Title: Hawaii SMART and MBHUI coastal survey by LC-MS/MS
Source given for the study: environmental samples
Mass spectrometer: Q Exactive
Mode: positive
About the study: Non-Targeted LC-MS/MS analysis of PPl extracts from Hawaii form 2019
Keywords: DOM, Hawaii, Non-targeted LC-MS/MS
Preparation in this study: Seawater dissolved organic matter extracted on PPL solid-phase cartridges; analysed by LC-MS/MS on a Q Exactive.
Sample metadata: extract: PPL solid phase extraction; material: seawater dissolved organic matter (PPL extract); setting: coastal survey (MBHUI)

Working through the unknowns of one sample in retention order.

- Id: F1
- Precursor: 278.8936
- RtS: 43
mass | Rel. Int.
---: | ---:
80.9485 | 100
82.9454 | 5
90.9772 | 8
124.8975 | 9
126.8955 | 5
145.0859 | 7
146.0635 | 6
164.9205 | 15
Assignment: Reads as inorganic or metal-containing ion.

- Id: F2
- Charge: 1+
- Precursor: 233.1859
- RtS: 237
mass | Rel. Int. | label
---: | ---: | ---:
84.9603 | 8 | 
105.0704 | 9 | C8H9+
107.0860 | 13 | C8H11+
117.0703 | 10 | C9H9+
125.0964 | 9 | C8H13O+
131.0857 | 8 | 
145.0651 | 8 | 
145.1013 | 16 | 
152.1074 | 8 | C9H14NO+
159.0809 | 12 | 
159.1172 | 19 | 
170.1176 | 100 | C9H16NO2+
173.0599 | 12 | 
173.0956 | 16 | 
173.1322 | 10 | 
187.1121 | 13 | 
187.1481 | 10 | 
215.1069 | 11 | 
Assignment: Ion C11H25N2O3+, likely [M+NH4]+ of C11H21NO3; structure open. This scan alone may not settle the call.

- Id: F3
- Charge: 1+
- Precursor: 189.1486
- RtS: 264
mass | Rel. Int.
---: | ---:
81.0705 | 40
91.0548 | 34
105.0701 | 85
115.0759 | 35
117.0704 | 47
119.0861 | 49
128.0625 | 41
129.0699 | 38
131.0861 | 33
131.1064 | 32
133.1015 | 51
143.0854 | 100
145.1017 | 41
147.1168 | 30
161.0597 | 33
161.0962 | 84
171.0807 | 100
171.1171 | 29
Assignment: Ion C10H21O3+, likely [M+H]+ of C10H20O3; structure open.

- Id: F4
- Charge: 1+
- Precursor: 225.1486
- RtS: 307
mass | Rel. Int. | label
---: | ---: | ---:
99.0445 | 82 | C5H7O2+
107.0859 | 37 | C8H11+
109.0651 | 28 | C7H9O+
109.1015 | 28 | C8H13+
119.0859 | 25 | C9H11+
121.1015 | 24 | 
123.0806 | 29 | C8H11O+
137.0963 | 33 | C9H13O+
147.1169 | 20 | C11H15+
149.0961 | 39 | C10H13O+
165.0911 | 22 | C10H13O2+
165.1272 | 21 | C11H17O+
167.1068 | 27 | C10H15O2+
183.1382 | 22 | C11H19O2+
189.1273 | 24 | C13H17O+
207.1380 | 100 | C13H19O2+
207.1855 | 42 | 
225.1460 | 26 | 
Assignment: Ion C13H21O3+, likely [M+H]+ of C13H20O3; structure open.

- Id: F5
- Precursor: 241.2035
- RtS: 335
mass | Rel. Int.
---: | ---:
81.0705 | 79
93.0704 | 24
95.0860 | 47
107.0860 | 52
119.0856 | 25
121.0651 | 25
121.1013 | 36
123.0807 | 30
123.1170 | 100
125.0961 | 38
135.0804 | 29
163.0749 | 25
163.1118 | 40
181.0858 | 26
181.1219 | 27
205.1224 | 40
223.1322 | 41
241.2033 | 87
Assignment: No annotation.

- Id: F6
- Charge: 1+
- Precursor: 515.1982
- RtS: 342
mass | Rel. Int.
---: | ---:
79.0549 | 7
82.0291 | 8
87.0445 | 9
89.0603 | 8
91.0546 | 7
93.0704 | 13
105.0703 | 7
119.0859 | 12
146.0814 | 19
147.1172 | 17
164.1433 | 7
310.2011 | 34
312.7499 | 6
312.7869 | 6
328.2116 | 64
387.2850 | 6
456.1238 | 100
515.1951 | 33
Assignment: By mass alone: 164.1433 C11H18N+, 147.1172 C11H15+, 146.0814 C6H12NO3+, 119.0859 C9H11+, 105.0703 C8H9+, 93.0704 C7H9+, 91.0546 C7H7+, 89.0603 C4H9O2+, 87.0445 C4H7O2+, 82.0291 C4H4NO+, 79.0549 C6H7+.

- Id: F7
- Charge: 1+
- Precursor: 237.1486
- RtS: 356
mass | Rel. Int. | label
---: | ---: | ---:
93.0703 | 11 | C7H9+
95.0497 | 14 | C6H7O+
107.0861 | 11 | C8H11+
109.0652 | 11 | C7H9O+
119.0858 | 13 | C9H11+
121.0651 | 11 | C8H9O+
133.1012 | 11 | C10H13+
135.0802 | 14 | C9H11O+
139.0754 | 15 | C8H11O2+
149.0960 | 13 | C10H13O+
159.1169 | 33 | C12H15+
163.0753 | 13 | C10H11O2+
173.1326 | 10 | C13H17+
177.0909 | 13 | C11H13O2+
177.1275 | 19 | C12H17O+
181.0861 | 16 | C10H13O3+
219.1376 | 27 | 
237.1478 | 100 | precursor
Assignment: Ion C14H21O3+, likely [M+H]+ of C14H20O3; structure open.

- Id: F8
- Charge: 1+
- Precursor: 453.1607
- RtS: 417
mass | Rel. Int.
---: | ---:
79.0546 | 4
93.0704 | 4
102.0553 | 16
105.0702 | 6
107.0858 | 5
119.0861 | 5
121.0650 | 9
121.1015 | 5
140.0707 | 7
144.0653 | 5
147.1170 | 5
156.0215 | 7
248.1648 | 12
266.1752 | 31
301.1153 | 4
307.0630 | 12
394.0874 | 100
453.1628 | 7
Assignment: Neutral losses: C3H9N to 394.0874. By mass alone: 147.1170 C11H15+, 140.0707 C7H10NO2+, 121.0650 C8H9O+, 105.0702 C8H9+, 102.0553 C4H8NO2+.

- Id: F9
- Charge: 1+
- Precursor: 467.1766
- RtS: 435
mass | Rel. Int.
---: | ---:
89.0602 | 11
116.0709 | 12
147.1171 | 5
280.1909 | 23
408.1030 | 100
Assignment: By mass alone: 116.0709 C5H10NO2+, 89.0602 C4H9O2+.

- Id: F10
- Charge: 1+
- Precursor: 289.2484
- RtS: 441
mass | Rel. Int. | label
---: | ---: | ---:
81.0705 | 4 | C6H9+
95.0861 | 5 | C7H11+
163.1481 | 6 | C12H19+
180.1748 | 13 | C12H22N+
208.1697 | 4 | C13H22NO+
226.1802 | 100 | C13H24NO2+
244.1916 | 5 | C13H26NO3+
271.1696 | 5 | 
Assignment: Tentative composition C15H33N2O3+.

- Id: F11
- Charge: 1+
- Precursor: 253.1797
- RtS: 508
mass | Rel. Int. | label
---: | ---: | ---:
81.0705 | 43 | C6H9+
93.0703 | 37 | C7H9+
95.0860 | 54 | C7H11+
107.0859 | 46 | C8H11+
109.1016 | 37 | C8H13+
119.0858 | 47 | C9H11+
121.0651 | 55 | C8H9O+
121.1014 | 47 | 
133.1013 | 49 | C10H13+
147.1168 | 32 | C11H15+
159.1168 | 27 | C12H15+
174.1279 | 71 | 
175.1478 | 31 | C13H19+
189.1637 | 30 | C14H21+
217.1586 | 53 | C15H21O+
225.1848 | 52 | C14H25O2+
235.1692 | 67 | C15H23O2+
253.1793 | 100 | precursor
Assignment: Ion C15H25O3+, likely [M+H]+ of C15H24O3; structure open.

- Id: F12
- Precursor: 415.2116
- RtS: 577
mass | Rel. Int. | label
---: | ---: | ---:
99.0446 | 11 | C5H7O2+
103.0758 | 78 | C5H11O2+
107.0859 | 6 | C8H11+
119.0858 | 100 | C9H11+
135.0807 | 6 | C9H11O+
201.0523 | 5 | 
Assignment: Ion C24H31O6+, likely [M+H]+ of C24H30O6; structure open.
Chance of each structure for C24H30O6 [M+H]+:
Dimethyldibenzylidene sorbitol, Cc1ccc(C2OC3COC(c4ccc(C)c(C)c4)OC3C(C(O)CO)O2)cc1C 8%
CCc1ccc(C2OC3COC(c4ccc(CC)cc4)OC3C(C(O)CO)O2)cc1 6%
something else 86%

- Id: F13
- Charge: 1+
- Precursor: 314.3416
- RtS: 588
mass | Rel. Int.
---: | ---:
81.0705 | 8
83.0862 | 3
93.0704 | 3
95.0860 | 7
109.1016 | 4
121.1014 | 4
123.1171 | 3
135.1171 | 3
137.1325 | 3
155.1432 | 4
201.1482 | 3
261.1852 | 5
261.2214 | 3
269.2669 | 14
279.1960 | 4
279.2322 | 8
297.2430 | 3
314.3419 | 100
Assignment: Tentative composition C20H44NO+. This scan alone may not settle the call.

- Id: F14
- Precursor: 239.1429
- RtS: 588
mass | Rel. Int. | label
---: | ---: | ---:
81.0705 | 3 | C6H9+
83.0497 | 2 | C5H7O+
93.0704 | 2 | C7H9+
95.0860 | 3 | C7H11+
109.1016 | 3 | C8H13+
119.0857 | 2 | C9H11+
133.1012 | 2 | C10H13+
137.0598 | 3 | 
161.0597 | 6 | 
165.0545 | 2 | 
169.1010 | 2 | C13H13+
179.0851 | 2 | C14H11+
193.1223 | 13 | 
197.0962 | 4 | C14H13O+
206.1088 | 2 | C16H14+•
221.1164 | 12 | 
224.1195 | 2 | C16H16O+•
239.1432 | 100 | precursor
Assignment: Tentative composition C17H19O+. The call may need more than this one scan.

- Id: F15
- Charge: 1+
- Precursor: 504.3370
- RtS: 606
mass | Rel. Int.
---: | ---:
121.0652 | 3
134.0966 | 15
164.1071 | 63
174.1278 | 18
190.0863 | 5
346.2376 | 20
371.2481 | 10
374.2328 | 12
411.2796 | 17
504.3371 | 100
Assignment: By mass alone: 174.1278 C12H16N+, 134.0966 C9H12N+.

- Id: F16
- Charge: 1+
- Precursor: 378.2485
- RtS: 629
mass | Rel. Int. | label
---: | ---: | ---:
95.0860 | 4 | C7H11+
111.0079 | 4 | C5H3O3+
129.0184 | 100 | C5H5O4+
157.0132 | 7 | C6H5O5+
185.0809 | 56 | C9H13O4+
259.1537 | 9 | 
Assignment: [M+NH4]+ of C18H32O7, probably Tributyl citrate, CCCCOC(=O)CC(O)(CC(=O)OCCCC)C(=O)OCCCC.
Chance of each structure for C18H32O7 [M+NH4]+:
Tributyl citrate, CCCCOC(=O)CC(O)(CC(=O)OCCCC)C(=O)OCCCC 76%
tris(2-methylpropyl) 2-hydroxypropane-1,2,3-tricarboxylate, CC(C)COC(=O)CC(O)(CC(=O)OCC(C)C)C(=O)OCC(C)C 4%
something else 20%

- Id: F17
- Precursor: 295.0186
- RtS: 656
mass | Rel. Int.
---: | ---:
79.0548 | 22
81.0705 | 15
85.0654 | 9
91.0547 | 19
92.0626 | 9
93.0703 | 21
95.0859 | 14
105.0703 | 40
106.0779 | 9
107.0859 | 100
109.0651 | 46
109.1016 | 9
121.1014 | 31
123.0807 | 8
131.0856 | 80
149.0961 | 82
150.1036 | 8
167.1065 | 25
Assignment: By mass alone: 93.0703 C7H9+, 91.0547 C7H7+, 85.0654 C5H9O+, 81.0705 C6H9+, 79.0548 C6H7+. Often a marker: 91.0547 (benzyl or tropylium); isomers are possible.

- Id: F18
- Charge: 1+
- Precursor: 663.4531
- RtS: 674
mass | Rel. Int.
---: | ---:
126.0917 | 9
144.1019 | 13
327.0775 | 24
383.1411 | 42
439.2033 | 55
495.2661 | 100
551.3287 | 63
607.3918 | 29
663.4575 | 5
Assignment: Tentative formulas, best first: C44H59N2O3+, score 0.12. Neutral losses: C4H8 to 607.3918. By mass alone: 144.1019 C7H14NO2+, 126.0917 C7H12NO+.

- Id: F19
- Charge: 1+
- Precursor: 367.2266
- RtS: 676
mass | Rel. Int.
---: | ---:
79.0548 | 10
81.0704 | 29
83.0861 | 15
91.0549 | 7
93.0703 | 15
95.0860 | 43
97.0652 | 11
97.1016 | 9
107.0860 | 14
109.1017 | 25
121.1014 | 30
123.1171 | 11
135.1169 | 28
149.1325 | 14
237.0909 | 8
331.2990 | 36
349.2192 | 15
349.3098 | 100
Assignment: By mass alone: 149.1325 C11H17+, 135.1169 C10H15+, 123.1171 C9H15+, 109.1017 C8H13+, 107.0860 C8H11+, 97.1016 C7H13+, 97.0652 C6H9O+, 95.0860 C7H11+, 93.0703 C7H9+, 91.0549 C7H7+, 83.0861 C6H11+, 81.0704 C6H9+, 79.0548 C6H7+.

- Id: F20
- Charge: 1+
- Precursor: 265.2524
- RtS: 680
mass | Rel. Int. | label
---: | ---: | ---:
79.0548 | 8 | C6H7+
81.0705 | 27 | C6H9+
83.0862 | 28 | C6H11+
93.0705 | 12 | C7H9+
95.0860 | 33 | C7H11+
97.1016 | 29 | C7H13+
107.0859 | 11 | C8H11+
109.1015 | 18 | C8H13+
111.0807 | 10 | C7H11O+
111.1170 | 12 | C8H15+
121.1016 | 21 | 
123.1171 | 9 | C9H15+
135.1169 | 21 | C10H15+
149.0234 | 100 | 
149.1330 | 15 | C11H17+
163.1482 | 10 | C12H19+
247.2421 | 27 | C18H31+
265.2524 | 70 | precursor
Assignment: The ion is C18H33O+.

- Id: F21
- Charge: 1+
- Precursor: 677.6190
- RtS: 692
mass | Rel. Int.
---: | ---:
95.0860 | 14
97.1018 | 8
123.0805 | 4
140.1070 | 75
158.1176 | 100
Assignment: Tentative formulas, best first: C42H81N2O4+, score 0.77. Assuming C42H81N2O4+: peaks explained: 158.1176 C8H16NO2+, 140.1070 C8H14NO+, 123.0805 C8H11O+, 97.1018 C7H13+, 95.0860 C7H11+.

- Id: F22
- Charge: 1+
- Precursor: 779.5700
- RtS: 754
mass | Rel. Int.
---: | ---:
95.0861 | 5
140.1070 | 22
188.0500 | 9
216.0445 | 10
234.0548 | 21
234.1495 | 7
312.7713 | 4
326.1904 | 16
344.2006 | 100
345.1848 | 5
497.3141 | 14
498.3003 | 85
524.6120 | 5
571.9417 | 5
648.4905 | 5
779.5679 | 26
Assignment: By mass alone: 140.1070 C8H14NO+, 95.0861 C7H11+.

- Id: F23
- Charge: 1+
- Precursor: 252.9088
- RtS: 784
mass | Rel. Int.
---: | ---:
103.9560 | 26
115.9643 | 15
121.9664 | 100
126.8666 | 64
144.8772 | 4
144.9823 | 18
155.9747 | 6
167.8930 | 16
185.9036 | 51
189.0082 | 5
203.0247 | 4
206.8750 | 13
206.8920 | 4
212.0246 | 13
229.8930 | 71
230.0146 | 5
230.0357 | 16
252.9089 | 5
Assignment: Reads as inorganic or metal-containing ion.
